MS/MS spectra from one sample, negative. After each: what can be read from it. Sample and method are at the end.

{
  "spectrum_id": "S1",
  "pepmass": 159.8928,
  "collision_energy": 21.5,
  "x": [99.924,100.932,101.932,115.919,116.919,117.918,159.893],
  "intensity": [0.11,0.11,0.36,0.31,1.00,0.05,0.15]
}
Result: Reads as inorganic or metal-containing ion. Estimated probability 0.80. The spectrum may be mixed. Eluted at 19.0 min.

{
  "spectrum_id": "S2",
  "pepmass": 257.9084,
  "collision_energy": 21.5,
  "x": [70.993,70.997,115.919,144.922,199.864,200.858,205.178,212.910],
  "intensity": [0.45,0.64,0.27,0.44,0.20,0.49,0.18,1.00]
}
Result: Reads as inorganic or metal-containing ion. Estimated probability 0.80. Eluted at 19.0 min.

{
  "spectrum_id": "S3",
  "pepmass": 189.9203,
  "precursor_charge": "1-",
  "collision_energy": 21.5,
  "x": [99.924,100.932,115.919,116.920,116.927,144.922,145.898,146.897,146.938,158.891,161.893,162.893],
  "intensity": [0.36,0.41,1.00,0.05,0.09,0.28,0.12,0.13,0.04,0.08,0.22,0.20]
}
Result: Reads as inorganic or metal-containing ion. Estimated probability 0.80. Eluted at 19.0 min.

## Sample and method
Species: Solanum lycopersicum
MS platform: Thermo Q Exactive Plus Orbitrap
Sample: method: C30 reversed phase, negative mode; material: roots; strain: Moneymaker; treatment: control (no waterlogging); extract: isopropanol/chloroform/methanol lipid extraction; chromatography: Reversed phase; Thermo Accucore C30 (150 x 2.1mm,2.6um)
Study: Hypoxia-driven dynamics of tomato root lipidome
